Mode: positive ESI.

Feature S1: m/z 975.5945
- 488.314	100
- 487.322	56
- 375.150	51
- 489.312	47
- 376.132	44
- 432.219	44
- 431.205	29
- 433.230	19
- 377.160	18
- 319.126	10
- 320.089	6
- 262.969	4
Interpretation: Tentative composition C58H87O8P2+. What was isolated is the M+2 isotope of that ion. Confidence 0.69. Elutes at 2.8 min.

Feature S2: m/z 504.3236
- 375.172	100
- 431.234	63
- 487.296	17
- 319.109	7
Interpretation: Tentative composition C29H47NO4P+. Confidence 0.59. Elutes at 2.6 min.
Peak formulas, by exact mass: 319.109 C17H20O4P+ loss of C12H27N; 375.172 C21H28O4P+ loss of C8H19N; 431.234 C25H36O4P+ loss of C4H11N; 487.296 C29H44O4P+ loss of NH3
Possible structures for C29H43O4P [M+NH4]+ (probability): CC(C)(C)c1cc2c(c(C(C)(C)C)c1)OP(=O)(O)Oc1c(cc(C(C)(C)C)cc1C(C)(C)C)C2 0.29; not listed 0.71

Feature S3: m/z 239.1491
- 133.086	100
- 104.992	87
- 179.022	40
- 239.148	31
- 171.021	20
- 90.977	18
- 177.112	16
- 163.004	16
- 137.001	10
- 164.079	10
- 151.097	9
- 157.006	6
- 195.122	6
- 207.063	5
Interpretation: Tentative composition C10H23O6+. Elutes at 3.2 min.

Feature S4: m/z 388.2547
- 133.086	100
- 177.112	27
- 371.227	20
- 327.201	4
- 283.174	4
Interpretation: Likely Octaethylene glycol, OCCOCCOCCOCCOCCOCCOCCOCCO (C16H34O9, [M+NH4]+). Class: Organooxygen compounds. Confidence 0.81. Elutes at 3.2 min.
Peak formulas, by exact mass: 133.086 C6H13O3+ (*CCOCCOCCO); 177.112 C8H17O4+ (*CCOCCOCCOCCO); 283.174 C12H27O7+ (*OCCOCCOCCOCCOCCOCCO); 327.201 C14H31O8+ (*OCCOCCOCCOCCOCCOCCOCCO); 371.227 C16H35O9+ loss of NH3
Possible structures for C16H34O9 [M+NH4]+ (probability): Octaethylene glycol, OCCOCCOCCOCCOCCOCCOCCOCCO 0.81; not listed 0.19

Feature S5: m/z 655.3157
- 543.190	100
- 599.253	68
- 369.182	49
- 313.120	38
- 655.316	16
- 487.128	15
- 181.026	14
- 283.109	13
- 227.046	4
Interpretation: Losses from the precursor: C4H8 to 599.253. Tentative formulas, best first: C40H44N2NaO5+, score 0.29. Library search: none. Elutes at 2.9 min.

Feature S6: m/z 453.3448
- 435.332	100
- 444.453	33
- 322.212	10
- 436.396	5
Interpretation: C24H45N4O4+; most likely C24H44N4O4 as [M+H]+. No structure assigned. A better scan would help confirm this. Confidence 0.71. Elutes at 3.1 min.
Peak formulas, by exact mass: 322.212 C17H28N3O3+ loss of C7H17NO; 435.332 C24H43N4O3+ loss of H2O
Possible structures for C24H44N4O4 [M+H]+ (probability): O=C1CCCCCNC(=O)CCCCCNC(=O)CCCCCNC(=O)CCCCCN1 0.31; CC1CCCC(=O)NCCCCCC(=O)NCCCCCC(=O)NCCCCCC(=O)N1 (in silico) 0.05; not listed 0.64

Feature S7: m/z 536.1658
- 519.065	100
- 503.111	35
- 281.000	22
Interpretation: Reads as siloxane background ion. A better scan would help confirm this. Confidence 0.93. Elutes at 2.5 min.

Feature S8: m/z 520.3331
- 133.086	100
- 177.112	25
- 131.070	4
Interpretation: Likely undecaethylene glycol, OCCOCCOCCOCCOCCOCCOCCOCCOCCOCCOCCO (C22H46O12, [M+NH4]+). Class: Organooxygen compounds. Confidence 0.87. Elutes at 3.2 min.
Peak formulas, by exact mass: 131.070 C6H11O3+; 133.086 C6H13O3+ (*CCOCCOCCO); 177.112 C8H17O4+ (*CCOCCOCCOCCO)
Possible structures for C22H46O12 [M+NH4]+ (probability): undecaethylene glycol, OCCOCCOCCOCCOCCOCCOCCOCCOCCOCCOCCO 0.87; not listed 0.13

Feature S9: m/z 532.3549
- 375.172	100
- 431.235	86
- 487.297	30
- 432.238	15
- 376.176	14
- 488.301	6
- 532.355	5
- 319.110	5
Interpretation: Losses from the precursor: C2H7N to 487.297. Tentative formulas, best first: C31H51NO4P+, score 0.18. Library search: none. Elutes at 2.7 min.

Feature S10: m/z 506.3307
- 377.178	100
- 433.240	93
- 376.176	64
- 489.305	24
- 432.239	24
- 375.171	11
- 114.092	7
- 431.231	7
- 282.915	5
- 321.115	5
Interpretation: Tentative composition C29H47NO4P+. What was isolated is the M+2 isotope of that ion. Elutes at 2.7 min.

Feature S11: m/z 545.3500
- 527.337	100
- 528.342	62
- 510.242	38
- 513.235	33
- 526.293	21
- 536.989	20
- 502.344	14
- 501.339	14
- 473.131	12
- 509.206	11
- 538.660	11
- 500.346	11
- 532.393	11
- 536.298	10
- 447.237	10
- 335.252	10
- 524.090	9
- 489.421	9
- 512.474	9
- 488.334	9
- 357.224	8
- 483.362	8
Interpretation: Tentative composition C31H50N2O4P+. This ion alone may not settle the call. Elutes at 2.6 min.

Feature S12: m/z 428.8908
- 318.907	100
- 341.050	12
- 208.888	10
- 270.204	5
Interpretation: The ion is C9H16Cl6O4P+. A better scan would help confirm this. Some main peaks are unassigned, so the spectrum may be mixed. Elutes at 2.5 min.

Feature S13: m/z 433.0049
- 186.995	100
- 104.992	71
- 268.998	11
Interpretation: Reads as salt cluster ion (C10H15O10Na6+). Confidence 0.87. Elutes at 3.3 min.

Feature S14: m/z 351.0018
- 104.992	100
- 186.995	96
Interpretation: Reads as salt cluster ion (C8H12O8Na5+). Confidence 0.97. Elutes at 3.3 min.

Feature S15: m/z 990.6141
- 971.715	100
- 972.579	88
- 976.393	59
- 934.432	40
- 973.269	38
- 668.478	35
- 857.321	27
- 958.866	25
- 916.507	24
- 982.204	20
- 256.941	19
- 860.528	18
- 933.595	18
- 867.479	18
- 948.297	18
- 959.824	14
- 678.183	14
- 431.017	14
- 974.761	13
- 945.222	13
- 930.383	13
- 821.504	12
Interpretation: Tentative composition C58H90NO8P2+. This ion alone may not settle the call. Some main peaks are unassigned, so the spectrum may be mixed. Elutes at 2.8 min.

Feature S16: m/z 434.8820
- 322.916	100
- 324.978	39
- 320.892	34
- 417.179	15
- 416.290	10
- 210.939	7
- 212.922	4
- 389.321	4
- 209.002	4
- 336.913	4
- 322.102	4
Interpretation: Reads as inorganic or metal-containing ion. A better scan would help confirm this. Confidence 0.78. Elutes at 2.6 min.

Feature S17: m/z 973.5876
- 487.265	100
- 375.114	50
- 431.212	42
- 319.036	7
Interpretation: Tentative composition C58H87O8P2+. A better scan would help confirm this. Confidence 0.82. Elutes at 2.7 min.
Peak formulas, by exact mass: 375.114 C23H20O3P+; 487.265 C35H35O2+
Possible structures for C29H43O4P [2M+H]+ (probability): CC(C)(C)c1cc2c(c(C(C)(C)C)c1)OP(=O)(O)Oc1c(cc(C(C)(C)C)cc1C(C)(C)C)C2 0.30; not listed 0.70

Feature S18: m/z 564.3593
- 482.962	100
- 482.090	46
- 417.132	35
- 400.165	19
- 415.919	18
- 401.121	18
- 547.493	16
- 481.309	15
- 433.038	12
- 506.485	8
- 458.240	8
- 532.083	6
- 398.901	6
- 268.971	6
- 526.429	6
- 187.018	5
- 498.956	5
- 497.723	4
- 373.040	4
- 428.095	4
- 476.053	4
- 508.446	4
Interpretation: The ion is C24H54NO13+. A better scan would help confirm this. Some main peaks are unassigned, so the spectrum may be mixed. Elutes at 3.2 min.

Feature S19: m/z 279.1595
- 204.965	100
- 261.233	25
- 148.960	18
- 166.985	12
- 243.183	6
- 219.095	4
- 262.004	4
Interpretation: Tentative composition C16H23O4+. A better scan would help confirm this. Some main peaks are unassigned, so the spectrum may be mixed. Elutes at 2.4 min.

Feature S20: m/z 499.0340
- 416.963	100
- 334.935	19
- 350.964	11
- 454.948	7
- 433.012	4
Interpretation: Reads as inorganic or metal-containing ion. Confidence 0.65. Elutes at 3.3 min.

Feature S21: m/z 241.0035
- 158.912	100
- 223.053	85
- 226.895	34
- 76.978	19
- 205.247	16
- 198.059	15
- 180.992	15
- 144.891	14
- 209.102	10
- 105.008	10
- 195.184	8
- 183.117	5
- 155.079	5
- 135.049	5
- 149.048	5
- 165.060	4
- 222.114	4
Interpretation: Reads as inorganic or metal-containing ion. A better scan would help confirm this. Confidence 0.78. Elutes at 3.3 min.

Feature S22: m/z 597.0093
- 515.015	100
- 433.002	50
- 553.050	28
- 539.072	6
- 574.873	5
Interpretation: Reads as salt cluster ion (C14H21O14Na8+). A better scan would help confirm this. Confidence 0.92. Elutes at 3.3 min.

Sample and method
Source: Homo sapiens
Instrument: LTQ Orbitrap Velos
Preparation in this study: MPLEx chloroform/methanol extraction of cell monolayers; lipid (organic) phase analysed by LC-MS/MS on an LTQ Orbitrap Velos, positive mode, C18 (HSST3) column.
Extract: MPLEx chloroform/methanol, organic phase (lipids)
Material: cultured lung cells, lipid extract
Strain: Calu-3
Time: 7 h
Method: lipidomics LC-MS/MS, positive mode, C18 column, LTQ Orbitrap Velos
Treatment: mock infection
Title: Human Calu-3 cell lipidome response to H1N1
